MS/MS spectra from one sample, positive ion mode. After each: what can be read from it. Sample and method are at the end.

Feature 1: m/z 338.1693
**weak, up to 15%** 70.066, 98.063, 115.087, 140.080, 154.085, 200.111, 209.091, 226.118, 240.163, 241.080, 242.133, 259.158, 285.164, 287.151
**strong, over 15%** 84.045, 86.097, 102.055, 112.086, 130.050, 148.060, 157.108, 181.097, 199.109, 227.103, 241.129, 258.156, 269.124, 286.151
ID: Small ions: 130.050 C5H8NO3+, 102.055 C4H8NO2+, 86.097 C5H12N+, 84.045 C4H6NO+, 70.066 C4H8N+. Commonly read as 86.097 (leucine or isoleucine immonium), 84.045 (glutamate or glutamine fragment), though other structures fit. Formula: undetermined. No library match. It comes off at 42 s.

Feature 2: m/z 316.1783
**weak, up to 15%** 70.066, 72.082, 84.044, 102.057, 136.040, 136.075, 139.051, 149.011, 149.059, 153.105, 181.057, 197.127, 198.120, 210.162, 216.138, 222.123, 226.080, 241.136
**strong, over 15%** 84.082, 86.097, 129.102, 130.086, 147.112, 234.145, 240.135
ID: Small ions: 147.112 C6H15N2O2+, 86.097 C5H12N+, 84.082 C5H10N+, 72.082 C4H10N+, 70.066 C4H8N+. Commonly read as 86.097 (leucine or isoleucine immonium), 84.082 (lysine or pipecolate immonium), though other structures fit. Ranked ion formulas (unconfirmed): C16H22N5O2+, score 0.17. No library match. It comes off at 46 s.

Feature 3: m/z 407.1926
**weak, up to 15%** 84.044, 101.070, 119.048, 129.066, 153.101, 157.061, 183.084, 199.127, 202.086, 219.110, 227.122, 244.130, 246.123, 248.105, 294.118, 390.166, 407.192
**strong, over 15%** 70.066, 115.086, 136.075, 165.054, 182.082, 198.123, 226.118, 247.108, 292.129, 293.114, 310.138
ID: Fragment formulas: 292.129 C14H18N3O4+, 182.082 C9H12NO3+, 115.086 C5H11N2O+. [M+H]+ of C19H26N4O6; probably Pro-Gln-Tyr, NC(=O)CCC(NC(=O)C1CCCN1)C(=O)NC(Cc1ccc(O)cc1)C(=O)O or a near isomer. Class: Polypeptides. It comes off at 48 s.
Candidates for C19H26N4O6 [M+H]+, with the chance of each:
Pro-Gln-Tyr, NC(=O)CCC(NC(=O)C1CCCN1)C(=O)NC(Cc1ccc(O)cc1)C(=O)O 0.79
none of these 0.21

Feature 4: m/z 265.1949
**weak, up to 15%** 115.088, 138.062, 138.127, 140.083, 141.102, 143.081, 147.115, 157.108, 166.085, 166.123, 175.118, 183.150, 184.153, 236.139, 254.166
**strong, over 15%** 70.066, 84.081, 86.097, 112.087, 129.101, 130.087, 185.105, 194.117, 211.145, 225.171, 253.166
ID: Small ions: 86.097 C5H12N+. Commonly read as 86.097 (leucine or isoleucine immonium), though other structures fit. Formula: undetermined. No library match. It comes off at 58 s.

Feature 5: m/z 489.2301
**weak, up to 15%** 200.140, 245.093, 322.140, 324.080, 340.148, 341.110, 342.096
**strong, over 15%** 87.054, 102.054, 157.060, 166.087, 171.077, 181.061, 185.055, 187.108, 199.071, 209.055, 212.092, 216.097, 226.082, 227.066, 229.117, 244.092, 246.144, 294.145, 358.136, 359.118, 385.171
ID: Fragment formulas: 359.118 C13H19N4O8+, 244.092 C9H14N3O5+, 226.082 C9H12N3O4+, 216.097 C8H14N3O4+. [M+H]+ of C19H32N6O9; a weak lead is CCC(C)C(NC(=O)C(CC(N)=O)NC(=O)C(CCC(=O)O)NC(=O)C(N)CC(N)=O)C(=O)O or something close to it. It comes off at 63 s.
Candidates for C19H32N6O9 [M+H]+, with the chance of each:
CCC(C)C(NC(=O)C(CC(N)=O)NC(=O)C(CCC(=O)O)NC(=O)C(N)CC(N)=O)C(=O)O 0.25
CC(C)CC(NC(=O)C(CC(N)=O)NC(=O)C(CCC(=O)O)NC(=O)C(N)CC(N)=O)C(=O)O (in silico) 0.08
none of these 0.67

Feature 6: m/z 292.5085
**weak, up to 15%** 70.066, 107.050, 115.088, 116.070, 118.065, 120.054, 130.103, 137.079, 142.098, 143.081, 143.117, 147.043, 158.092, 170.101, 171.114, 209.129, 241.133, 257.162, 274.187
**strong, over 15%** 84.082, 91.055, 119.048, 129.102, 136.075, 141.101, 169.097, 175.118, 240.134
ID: Small ions: 91.055 C7H7+, 84.082 C5H10N+, 70.066 C4H8N+. Commonly read as 91.055 (benzyl or tropylium), 84.082 (lysine or pipecolate immonium), though other structures fit. Formula: undetermined. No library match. It comes off at 66 s.

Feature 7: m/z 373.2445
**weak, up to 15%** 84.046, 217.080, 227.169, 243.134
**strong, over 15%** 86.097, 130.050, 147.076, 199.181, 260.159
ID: Main product ions: 260.159 C11H22N3O4+, 147.076 C5H11N2O3+, 130.050 C5H8NO3+, 86.097 C5H12N+. [M+H]+ of C17H32N4O5; a weak lead is Ile-Ile-Gln, CCC(C)C(N)C(=O)NC(C(=O)NC(CCC(N)=O)C(=O)O)C(C)CC or something close to it. Class: Polypeptides. It comes off at 68 s.
Candidates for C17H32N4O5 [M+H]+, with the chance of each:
Leu-Leu-Gln, CC(C)CC(N)C(=O)NC(CC(C)C)C(=O)NC(CCC(N)=O)C(=O)O 0.12
Ile-Ile-Gln, CCC(C)C(N)C(=O)NC(C(=O)NC(CCC(N)=O)C(=O)O)C(C)CC 0.09
Leu-Ile-Gln, CCC(C)C(NC(=O)C(N)CC(C)C)C(=O)NC(CCC(N)=O)C(=O)O 0.08
Ile-Leu-Gln, CCC(C)C(N)C(=O)NC(CC(C)C)C(=O)NC(CCC(N)=O)C(=O)O 0.07
none of these 0.64

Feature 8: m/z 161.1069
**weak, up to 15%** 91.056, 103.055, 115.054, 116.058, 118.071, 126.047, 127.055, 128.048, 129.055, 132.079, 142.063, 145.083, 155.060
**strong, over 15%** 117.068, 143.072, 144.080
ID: Mass differences fit NH3 to 144.080. [M+H]+ of C10H12N2, probably Tryptamine, NCCc1c[nH]c2ccccc12. Class: Indoles and derivatives. A better scan would help confirm this. It comes off at 80 s.
Candidates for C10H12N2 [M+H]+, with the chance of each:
Tryptamine, NCCc1c[nH]c2ccccc12 0.78
none of these 0.22

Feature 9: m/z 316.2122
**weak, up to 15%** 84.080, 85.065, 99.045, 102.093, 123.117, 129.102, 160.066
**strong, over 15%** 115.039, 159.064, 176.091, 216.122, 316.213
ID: Tentatively COC(=O)CCC(=O)OCCN1C(C)(C)CC(O)CC1(C)C (C16H29NO5, [M+H]+). It comes off at 101 s.
Candidates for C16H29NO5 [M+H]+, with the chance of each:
COC(=O)CCC(=O)OCCN1C(C)(C)CC(O)CC1(C)C 0.65
C=C(CC(=O)OC)OOCCN1C(C)(C)CC(O)CC1(C)C 0.06
COC(=O)CCC(=O)OCCN1C(C)(C)CCC(O)C1(C)C 0.03
none of these 0.26

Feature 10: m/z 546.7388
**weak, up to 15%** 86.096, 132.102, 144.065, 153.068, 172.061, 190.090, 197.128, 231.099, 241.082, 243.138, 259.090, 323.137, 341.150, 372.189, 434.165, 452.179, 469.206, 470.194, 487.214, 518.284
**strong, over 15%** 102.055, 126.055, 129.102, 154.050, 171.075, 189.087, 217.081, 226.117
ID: Small ions: 102.055 C4H8NO2+, 86.096 C5H12N+. Formula: undetermined. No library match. It comes off at 106 s.

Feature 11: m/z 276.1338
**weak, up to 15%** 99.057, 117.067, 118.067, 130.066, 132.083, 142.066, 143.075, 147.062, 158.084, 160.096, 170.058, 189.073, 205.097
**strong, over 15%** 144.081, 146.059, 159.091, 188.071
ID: Main product ions: 188.071 C11H10NO2+, 159.091 C10H11N2+, 146.059 C9H8NO+, 144.081 C10H10N+, 130.066 C9H8N+. [M+H]+ of C14H17N3O3; probably Alanyl-tryptophan, CC(N)C(=O)NC(Cc1c[nH]c2ccccc12)C(=O)O or a near isomer. Class: Carboxylic acids and derivatives. It comes off at 107 s.
Candidates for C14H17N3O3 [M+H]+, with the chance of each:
Alanyl-tryptophan, CC(N)C(=O)NC(Cc1c[nH]c2ccccc12)C(=O)O 0.71
none of these 0.29

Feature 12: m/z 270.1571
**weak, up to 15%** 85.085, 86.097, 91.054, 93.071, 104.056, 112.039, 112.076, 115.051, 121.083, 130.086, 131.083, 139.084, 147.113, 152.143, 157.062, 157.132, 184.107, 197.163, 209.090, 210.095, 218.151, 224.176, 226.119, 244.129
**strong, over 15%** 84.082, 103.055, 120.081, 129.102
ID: Small ions: 120.081 C8H10N+, 103.055 C8H7+, 86.097 C5H12N+, 84.082 C5H10N+. Commonly read as 120.081 (phenylalanine immonium), 84.082 (lysine or pipecolate immonium), though other structures fit. Formula: undetermined. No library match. It comes off at 125 s.

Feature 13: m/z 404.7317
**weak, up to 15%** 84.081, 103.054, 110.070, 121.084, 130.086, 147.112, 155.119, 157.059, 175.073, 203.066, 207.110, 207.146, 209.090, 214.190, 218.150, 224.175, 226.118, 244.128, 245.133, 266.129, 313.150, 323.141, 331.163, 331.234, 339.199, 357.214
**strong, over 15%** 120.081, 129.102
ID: Small ions: 147.112 C6H15N2O2+, 120.081 C8H10N+, 84.081 C5H10N+. Commonly read as 120.081 (phenylalanine immonium), though other structures fit. Formula: undetermined. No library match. It comes off at 125 s.

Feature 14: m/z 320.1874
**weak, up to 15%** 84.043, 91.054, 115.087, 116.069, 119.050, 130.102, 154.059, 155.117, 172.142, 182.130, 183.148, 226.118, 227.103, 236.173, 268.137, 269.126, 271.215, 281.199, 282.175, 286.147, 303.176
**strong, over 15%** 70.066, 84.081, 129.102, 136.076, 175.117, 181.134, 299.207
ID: Small ions: 115.087 C5H11N2O+, 91.054 C7H7+, 84.081 C5H10N+, 70.066 C4H8N+. Commonly read as 84.081 (lysine or pipecolate immonium), 70.066 (proline immonium), though other structures fit. Formula: undetermined. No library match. It comes off at 127 s.

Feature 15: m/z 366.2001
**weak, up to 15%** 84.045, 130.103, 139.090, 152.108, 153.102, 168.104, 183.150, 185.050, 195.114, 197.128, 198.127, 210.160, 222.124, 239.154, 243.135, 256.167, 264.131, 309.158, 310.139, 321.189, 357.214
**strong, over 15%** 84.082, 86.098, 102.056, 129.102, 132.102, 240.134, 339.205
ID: Small ions: 152.108 C9H14NO+, 102.056 C4H8NO2+, 86.098 C5H12N+, 84.082 C5H10N+, 84.045 C4H6NO+. Commonly read as 86.098 (leucine or isoleucine immonium), 84.082 (lysine or pipecolate immonium), though other structures fit. Formula: undetermined. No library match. It comes off at 140 s.

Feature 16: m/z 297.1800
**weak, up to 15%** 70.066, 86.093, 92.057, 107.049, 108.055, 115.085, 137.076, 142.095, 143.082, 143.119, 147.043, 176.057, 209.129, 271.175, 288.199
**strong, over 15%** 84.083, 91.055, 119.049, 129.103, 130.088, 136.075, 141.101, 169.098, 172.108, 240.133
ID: Small ions: 143.119 C7H15N2O+, 91.055 C7H7+, 70.066 C4H8N+. Commonly read as 91.055 (benzyl or tropylium), though other structures fit. Formula: undetermined. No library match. It comes off at 145 s.

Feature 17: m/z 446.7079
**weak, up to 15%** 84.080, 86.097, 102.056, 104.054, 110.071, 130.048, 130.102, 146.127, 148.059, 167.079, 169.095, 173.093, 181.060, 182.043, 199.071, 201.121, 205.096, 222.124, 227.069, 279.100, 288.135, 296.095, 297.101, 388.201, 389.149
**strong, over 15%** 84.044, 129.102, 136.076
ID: Small ions: 102.056 C4H8NO2+, 86.097 C5H12N+, 84.080 C5H10N+. Formula: undetermined. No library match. It comes off at 146 s.

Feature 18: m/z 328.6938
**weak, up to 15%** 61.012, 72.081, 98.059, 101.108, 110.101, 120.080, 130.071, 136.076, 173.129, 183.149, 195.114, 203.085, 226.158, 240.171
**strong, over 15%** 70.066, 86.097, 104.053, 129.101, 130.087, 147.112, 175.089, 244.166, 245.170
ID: Small ions: 101.108 C5H13N2+, 86.097 C5H12N+, 72.081 C4H10N+, 70.066 C4H8N+. Commonly read as 86.097 (leucine or isoleucine immonium), 70.066 (proline immonium), though other structures fit. Formula: undetermined. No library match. It comes off at 148 s.

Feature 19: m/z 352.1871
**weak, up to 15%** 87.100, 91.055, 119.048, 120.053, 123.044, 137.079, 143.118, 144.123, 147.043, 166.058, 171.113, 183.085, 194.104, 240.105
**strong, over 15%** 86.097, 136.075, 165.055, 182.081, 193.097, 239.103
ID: Fragments: 182.081 C9H12NO3+, 165.055 C9H9O3+, 136.075 C8H10NO+. [M+H]+ of C17H25N3O5; a weak lead is Leu-Gly-Tyr, CC(C)CC(N)C(=O)NCC(=O)NC(Cc1ccc(O)cc1)C(=O)O or something close to it. Class: Polypeptides. It comes off at 150 s.
Candidates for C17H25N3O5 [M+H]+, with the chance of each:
Leu-Gly-Tyr, CC(C)CC(N)C(=O)NCC(=O)NC(Cc1ccc(O)cc1)C(=O)O 0.51
Ile-Gly-Tyr, CCC(C)C(N)C(=O)NCC(=O)NC(Cc1ccc(O)cc1)C(=O)O 0.07
Gly-Leu-Tyr, CC(C)CC(NC(=O)CN)C(=O)NC(Cc1ccc(O)cc1)C(=O)O 0.04
none of these 0.38

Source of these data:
Organism: Mus musculus
Instrument: impact
Study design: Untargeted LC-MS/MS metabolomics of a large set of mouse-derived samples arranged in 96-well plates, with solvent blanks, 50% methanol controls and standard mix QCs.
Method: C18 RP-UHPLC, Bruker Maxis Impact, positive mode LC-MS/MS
